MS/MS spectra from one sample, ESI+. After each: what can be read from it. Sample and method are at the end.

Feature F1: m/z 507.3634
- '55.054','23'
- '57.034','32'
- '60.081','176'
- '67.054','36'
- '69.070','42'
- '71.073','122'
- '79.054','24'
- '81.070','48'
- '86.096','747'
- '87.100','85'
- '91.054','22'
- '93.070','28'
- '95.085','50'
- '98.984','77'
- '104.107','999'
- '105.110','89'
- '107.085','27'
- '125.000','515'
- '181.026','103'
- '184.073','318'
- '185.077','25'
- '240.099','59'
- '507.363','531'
Likely the lipid LPC O-18:2 (C26H52NO6P, [M+H]+). What was isolated is the M+1 isotope of that ion. (p = 0.84). Elutes at 8.0 min.

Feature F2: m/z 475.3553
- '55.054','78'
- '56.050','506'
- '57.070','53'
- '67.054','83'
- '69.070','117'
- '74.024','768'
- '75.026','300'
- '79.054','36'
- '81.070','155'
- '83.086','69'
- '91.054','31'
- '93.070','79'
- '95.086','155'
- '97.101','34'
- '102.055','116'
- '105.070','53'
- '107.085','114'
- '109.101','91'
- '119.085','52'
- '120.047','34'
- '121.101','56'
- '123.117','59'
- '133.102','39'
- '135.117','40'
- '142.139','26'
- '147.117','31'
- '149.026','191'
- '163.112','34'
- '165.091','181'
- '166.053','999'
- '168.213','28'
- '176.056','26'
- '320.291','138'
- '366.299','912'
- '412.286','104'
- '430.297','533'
Formula candidates: C25H51N2O4S+ (96% of fragment height). Mass differences fit C2H7N to 430.297. Fragments with one fitting formula: 123.117 C9H15+, 121.101 C9H13+, 119.085 C9H11+, 109.101 C8H13+, 107.085 C8H11+, 105.070 C8H9+, 102.055 C4H8NO2+, 95.086 C7H11+, 93.070 C7H9+, 83.086 C6H11+, 81.070 C6H9+, 74.024 C2H4NO2+, 69.070 C5H9+, 67.054 C5H7+, 57.070 C4H9+, 56.050 C3H6N+, 55.054 C4H7+. Elutes at 8.1 min.

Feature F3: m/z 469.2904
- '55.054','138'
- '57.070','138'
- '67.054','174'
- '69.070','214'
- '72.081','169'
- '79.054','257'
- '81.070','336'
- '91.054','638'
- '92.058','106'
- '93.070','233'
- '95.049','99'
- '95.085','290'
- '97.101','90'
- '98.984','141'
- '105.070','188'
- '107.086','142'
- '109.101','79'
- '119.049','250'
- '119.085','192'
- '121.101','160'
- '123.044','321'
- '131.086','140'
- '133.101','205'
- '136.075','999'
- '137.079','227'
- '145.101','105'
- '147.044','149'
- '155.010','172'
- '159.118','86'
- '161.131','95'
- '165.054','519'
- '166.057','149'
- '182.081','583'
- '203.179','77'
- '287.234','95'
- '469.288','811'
Formula candidates: C24H41N2O7+ (92% of fragment height). Under C24H41N2O7+: peaks explained: 203.179 C15H23+, 182.081 C9H12NO3+, 165.054 C9H9O3+, 161.131 C12H17+, 159.118 C12H15+, 147.044 C9H7O2+, 145.101 C11H13+, 136.075 C8H10NO+, 133.101 C10H13+, 131.086 C10H11+, 123.044 C7H7O2+, 121.101 C9H13+, 119.085 C9H11+, 119.049 C8H7O+, 109.101 C8H13+, 107.086 C8H11+, 105.070 C8H9+, 97.101 C7H13+, 95.085 C7H11+, 95.049 C6H7O+, 93.070 C7H9+, 91.054 C7H7+, 81.070 C6H9+, 79.054 C6H7+, 72.081 C4H10N+, 69.070 C5H9+, 67.054 C5H7+, 57.070 C4H9+, 55.054 C4H7+. Elutes at 8.0 min.

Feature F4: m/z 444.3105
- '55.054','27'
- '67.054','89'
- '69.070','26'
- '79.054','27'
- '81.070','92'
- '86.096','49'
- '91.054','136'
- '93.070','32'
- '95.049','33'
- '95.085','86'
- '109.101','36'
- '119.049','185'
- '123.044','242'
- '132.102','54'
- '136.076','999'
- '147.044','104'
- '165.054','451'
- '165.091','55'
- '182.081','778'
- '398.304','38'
A weak lead: FA 18:2 amide of tyrosine, C27H41NO4, [M+H]+. (p = 0.59). Elutes at 8.1 min.
Fragment ions: 182.081 C9H12NO3+; 165.091 C10H13O2+; 165.054 C9H9O3+; 147.044 C9H7O2+; 136.076 C8H10NO+; 132.102 C6H14NO2+; 123.044 C7H7O2+; 119.049 C8H7O+; 95.085 C7H11+; 91.054 C7H7+; 86.096 C5H12N+; 81.070 C6H9+; 67.054 C5H7+

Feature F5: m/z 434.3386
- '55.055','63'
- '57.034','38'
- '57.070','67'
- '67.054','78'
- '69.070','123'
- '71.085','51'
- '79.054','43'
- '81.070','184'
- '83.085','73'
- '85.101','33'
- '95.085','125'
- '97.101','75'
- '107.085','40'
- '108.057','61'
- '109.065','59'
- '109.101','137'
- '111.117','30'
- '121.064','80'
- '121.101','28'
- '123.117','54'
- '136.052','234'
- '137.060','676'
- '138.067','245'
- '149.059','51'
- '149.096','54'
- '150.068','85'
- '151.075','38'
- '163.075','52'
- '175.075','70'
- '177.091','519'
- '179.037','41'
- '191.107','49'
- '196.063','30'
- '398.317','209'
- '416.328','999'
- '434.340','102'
Formula candidates: C25H44N3O3+ (100% of fragment height). The first would be C25H43N3O3 as [M+H]+. Under C25H44N3O3+: fragments: 416.328 C25H42N3O2+, 398.317 C25H40N3O+, 191.107 C12H15O2+, 177.091 C11H13O2+, 175.075 C11H11O2+, 163.075 C10H11O2+, 149.096 C10H13O+, 149.059 C9H9O2+, 137.060 C8H9O2+, 123.117 C9H15+, 121.064 C8H9O+, 109.101 C8H13+, 109.065 C7H9O+, 97.101 C7H13+, 95.085 C7H11+, 83.085 C6H11+, 81.070 C6H9+, 79.054 C6H7+, 71.085 C5H11+, 69.070 C5H9+, 67.054 C5H7+, 57.070 C4H9+, 55.055 C4H7+. Mass differences fit H2O to 416.328, 2 H2O to 398.317. Elutes at 8.1 min.

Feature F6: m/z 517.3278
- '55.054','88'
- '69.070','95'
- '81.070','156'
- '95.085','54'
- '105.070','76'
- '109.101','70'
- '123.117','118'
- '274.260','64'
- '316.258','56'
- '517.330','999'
Best ion formula, uncertain: C29H50KO5+. This ion alone may not settle the call. (p = 0.61). Elutes at 8.0 min.
Fragment ions: 517.330 C29H50KO5+ precursor; 123.117 C9H15+; 109.101 C8H13+; 105.070 C8H9+; 95.085 C7H11+; 81.070 C6H9+; 69.070 C5H9+; 55.054 C4H7+

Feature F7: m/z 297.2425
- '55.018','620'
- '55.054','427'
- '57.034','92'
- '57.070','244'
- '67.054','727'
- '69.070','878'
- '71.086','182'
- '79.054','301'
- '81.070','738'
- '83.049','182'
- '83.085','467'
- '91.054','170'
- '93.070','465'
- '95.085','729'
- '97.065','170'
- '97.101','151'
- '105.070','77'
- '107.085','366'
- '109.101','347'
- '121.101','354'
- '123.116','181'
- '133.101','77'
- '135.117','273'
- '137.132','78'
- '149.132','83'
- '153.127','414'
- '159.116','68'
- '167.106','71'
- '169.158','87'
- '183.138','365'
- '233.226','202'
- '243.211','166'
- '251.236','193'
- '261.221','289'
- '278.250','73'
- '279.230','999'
The ion is C18H33O3+. Class: Fatty Acyls. (p = 1.00). Elutes at 7.9 min.
Fragment ions: 261.221 C18H29O+ loss of 2 H2O; 251.236 C17H31O+ loss of CH2O2; 243.211 C18H27+ loss of 3 H2O; 233.226 C17H29+ loss of CH2O2 + H2O; 183.138 C11H19O2+; 169.158 C11H21O+; 167.106 C10H15O2+; 159.116 C12H15+; 153.127 C10H17O+; 149.132 C11H17+; 137.132 C10H17+; 135.117 C10H15+; 133.101 C10H13+; 123.116 C9H15+; 121.101 C9H13+; 109.101 C8H13+; 107.085 C8H11+; 105.070 C8H9+; 97.101 C7H13+; 97.065 C6H9O+; 95.085 C7H11+; 93.070 C7H9+; 91.054 C7H7+; 83.085 C6H11+; 83.049 C5H7O+; 81.070 C6H9+; 79.054 C6H7+; 71.086 C5H11+; 69.070 C5H9+; 67.054 C5H7+; 57.070 C4H9+; 57.034 C3H5O+; 55.054 C4H7+; 55.018 C3H3O+

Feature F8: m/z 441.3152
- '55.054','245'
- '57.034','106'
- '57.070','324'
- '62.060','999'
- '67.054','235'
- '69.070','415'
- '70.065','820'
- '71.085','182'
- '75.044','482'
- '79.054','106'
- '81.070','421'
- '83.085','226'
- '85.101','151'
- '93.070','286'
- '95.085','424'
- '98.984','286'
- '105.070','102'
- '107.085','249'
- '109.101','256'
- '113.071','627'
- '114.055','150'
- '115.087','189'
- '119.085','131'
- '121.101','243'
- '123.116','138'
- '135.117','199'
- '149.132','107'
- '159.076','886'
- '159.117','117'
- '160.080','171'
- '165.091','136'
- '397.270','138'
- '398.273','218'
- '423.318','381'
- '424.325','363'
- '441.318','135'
Formula candidates: C24H45N2O3S+ (86% of fragment height). Fragments with one fitting formula: 165.091 C10H13O2+, 159.117 C12H15+, 159.076 C6H11N2O3+, 149.132 C11H17+, 135.117 C10H15+, 123.116 C9H15+, 121.101 C9H13+, 119.085 C9H11+, 115.087 C5H11N2O+, 114.055 C5H8NO2+, 113.071 C5H9N2O+, 109.101 C8H13+, 107.085 C8H11+, 105.070 C8H9+, 95.085 C7H11+, 93.070 C7H9+, 85.101 C6H13+, 83.085 C6H11+, 81.070 C6H9+, 79.054 C6H7+, 75.044 C3H7O2+, 71.085 C5H11+, 70.065 C4H8N+, 69.070 C5H9+, 67.054 C5H7+, 62.060 C2H8NO+, 57.070 C4H9+, 57.034 C3H5O+, 55.054 C4H7+. Often a marker: 70.065 (proline immonium); isomers are possible. Elutes at 7.9 min.

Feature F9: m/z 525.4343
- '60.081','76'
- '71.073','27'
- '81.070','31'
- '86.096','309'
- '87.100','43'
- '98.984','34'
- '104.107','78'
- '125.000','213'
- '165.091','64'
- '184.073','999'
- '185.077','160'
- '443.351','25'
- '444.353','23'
Fragments with one fitting formula: 104.107 C5H14NO+, 86.096 C5H12N+, 60.081 C3H10N+. Elutes at 8.1 min.

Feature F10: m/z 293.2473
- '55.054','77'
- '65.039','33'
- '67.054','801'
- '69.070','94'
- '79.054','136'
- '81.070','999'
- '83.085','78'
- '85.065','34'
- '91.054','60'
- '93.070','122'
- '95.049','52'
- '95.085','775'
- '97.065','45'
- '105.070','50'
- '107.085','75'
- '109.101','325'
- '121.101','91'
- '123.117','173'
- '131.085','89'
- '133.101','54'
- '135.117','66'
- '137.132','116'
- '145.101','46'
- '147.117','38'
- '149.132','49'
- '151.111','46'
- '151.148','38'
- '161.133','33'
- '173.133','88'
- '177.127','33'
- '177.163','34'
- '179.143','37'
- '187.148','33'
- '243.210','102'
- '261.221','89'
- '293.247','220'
A weak lead: FA 18:3 methyl ester, C19H32O2, [M+H]+. (p = 0.84). Elutes at 8.1 min.
Fragment ions: 293.247 C19H33O2+ precursor; 261.221 C18H29O+ loss of CH4O; 243.210 C18H27+ loss of CH6O2; 151.111 C10H15O+; 149.132 C11H17+; 145.101 C11H13+; 137.132 C10H17+; 135.117 C10H15+; 133.101 C10H13+; 131.085 C10H11+; 123.117 C9H15+; 121.101 C9H13+; 109.101 C8H13+; 107.085 C8H11+; 105.070 C8H9+; 97.065 C6H9O+; 95.085 C7H11+; 95.049 C6H7O+; 93.070 C7H9+; 91.054 C7H7+; 83.085 C6H11+; 81.070 C6H9+; 79.054 C6H7+; 69.070 C5H9+; 67.054 C5H7+; 55.054 C4H7+

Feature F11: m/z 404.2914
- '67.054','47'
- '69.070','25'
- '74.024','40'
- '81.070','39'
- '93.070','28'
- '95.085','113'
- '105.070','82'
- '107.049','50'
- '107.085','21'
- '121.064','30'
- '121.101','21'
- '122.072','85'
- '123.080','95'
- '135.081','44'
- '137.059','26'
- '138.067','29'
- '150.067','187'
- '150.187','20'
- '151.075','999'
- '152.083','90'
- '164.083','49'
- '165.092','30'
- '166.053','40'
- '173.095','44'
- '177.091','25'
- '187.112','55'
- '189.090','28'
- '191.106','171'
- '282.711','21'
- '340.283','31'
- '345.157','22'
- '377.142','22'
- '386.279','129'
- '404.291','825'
Formula candidates: C23H38N3O3+ (93% of fragment height). The first would be C23H37N3O3 as [M+H]+. Under C23H38N3O3+: fragment formulas: 386.279 C23H36N3O2+, 191.106 C12H15O2+, 187.112 C13H15O+, 173.095 C12H13O+, 151.075 C9H11O2+, 135.081 C9H11O+, 123.080 C8H11O+, 107.049 C7H7O+, 105.070 C8H9+, 95.085 C7H11+, 74.024 C2H4NO2+, 67.054 C5H7+. Elutes at 8.1 min.

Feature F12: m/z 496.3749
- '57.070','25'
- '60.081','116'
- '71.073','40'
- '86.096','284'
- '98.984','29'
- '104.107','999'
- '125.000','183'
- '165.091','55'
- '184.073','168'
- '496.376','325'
A weak lead: LPC O-17:0, C25H54NO6P, [M+H]+. (p = 0.67). Elutes at 8.1 min.
Fragment ions: 496.376 C25H55NO6P+ precursor; 184.073 C5H15NO4P+; 165.091 C10H13O2+; 125.000 C2H6O4P+; 104.107 C5H14NO+; 86.096 C5H12N+; 60.081 C3H10N+

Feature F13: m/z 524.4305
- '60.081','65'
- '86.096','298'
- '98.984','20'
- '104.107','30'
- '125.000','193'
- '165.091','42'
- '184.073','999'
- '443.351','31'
Fragments with one fitting formula: 86.096 C5H12N+, 60.081 C3H10N+. Elutes at 8.0 min.

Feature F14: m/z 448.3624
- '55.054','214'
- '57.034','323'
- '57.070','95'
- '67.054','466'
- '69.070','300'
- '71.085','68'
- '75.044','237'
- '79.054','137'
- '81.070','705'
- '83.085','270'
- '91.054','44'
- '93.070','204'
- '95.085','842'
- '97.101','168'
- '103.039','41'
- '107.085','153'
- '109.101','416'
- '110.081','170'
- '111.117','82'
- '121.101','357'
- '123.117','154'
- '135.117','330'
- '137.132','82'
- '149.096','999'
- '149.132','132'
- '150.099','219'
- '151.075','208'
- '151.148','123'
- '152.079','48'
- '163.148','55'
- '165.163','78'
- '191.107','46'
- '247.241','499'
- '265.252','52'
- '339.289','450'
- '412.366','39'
Tentatively Diglyceryl monooleate, CCCCCCCCC=CCCCCCCCC(=O)OCC(O)COCC(O)CO or a related isomer (C24H46O6, [M+NH4]+). (p = 0.52). Elutes at 7.8 min.
Fragment ions: 339.289 C21H39O3+; 191.107 C12H15O2+; 165.163 C12H21+; 163.148 C12H19+; 151.148 C11H19+; 151.075 C9H11O2+; 149.132 C11H17+; 149.096 C10H13O+; 137.132 C10H17+; 135.117 C10H15+; 123.117 C9H15+; 121.101 C9H13+; 111.117 C8H15+; 109.101 C8H13+; 107.085 C8H11+; 103.039 C4H7O3+; 97.101 C7H13+; 95.085 C7H11+; 93.070 C7H9+; 91.054 C7H7+; 83.085 C6H11+; 81.070 C6H9+; 79.054 C6H7+; 75.044 C3H7O2+; 71.085 C5H11+; 69.070 C5H9+; 67.054 C5H7+; 57.070 C4H9+; 57.034 C3H5O+; 55.054 C4H7+
Possible structures for C24H46O6 [M+NH4]+ (probability): Diglyceryl monooleate, CCCCCCCCC=CCCCCCCCC(=O)OCC(O)COCC(O)CO (28%); [2-(2,3-dihydroxypropoxy)-3-hydroxypropyl] octadec-9-enoate, CCCCCCCCC=CCCCCCCCC(=O)OCC(CO)OCC(O)CO (9%); CCCCCCCCC=CCCCCCCCC(=O)OC(CO)COCC(O)CO (6%); not listed (57%)

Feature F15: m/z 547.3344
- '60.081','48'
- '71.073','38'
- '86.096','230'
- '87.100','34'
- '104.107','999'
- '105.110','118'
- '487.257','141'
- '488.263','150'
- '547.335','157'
Formula candidates: C28H48N2NaO7+ (65% of fragment height). Fragments with one fitting formula: 104.107 C5H14NO+, 86.096 C5H12N+. Often a marker: 104.107 (choline); isomers are possible. Elutes at 7.9 min.

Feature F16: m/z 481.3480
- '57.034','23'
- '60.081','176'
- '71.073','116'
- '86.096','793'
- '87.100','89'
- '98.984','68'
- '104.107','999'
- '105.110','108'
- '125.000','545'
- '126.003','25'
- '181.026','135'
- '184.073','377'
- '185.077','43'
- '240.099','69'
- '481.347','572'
The ion is C24H51NO6P+. What was isolated is the M+1 isotope of that ion. (p = 0.94). Elutes at 7.8 min.

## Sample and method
Organism: Mus musculus
Instrument: Q Exactive
Study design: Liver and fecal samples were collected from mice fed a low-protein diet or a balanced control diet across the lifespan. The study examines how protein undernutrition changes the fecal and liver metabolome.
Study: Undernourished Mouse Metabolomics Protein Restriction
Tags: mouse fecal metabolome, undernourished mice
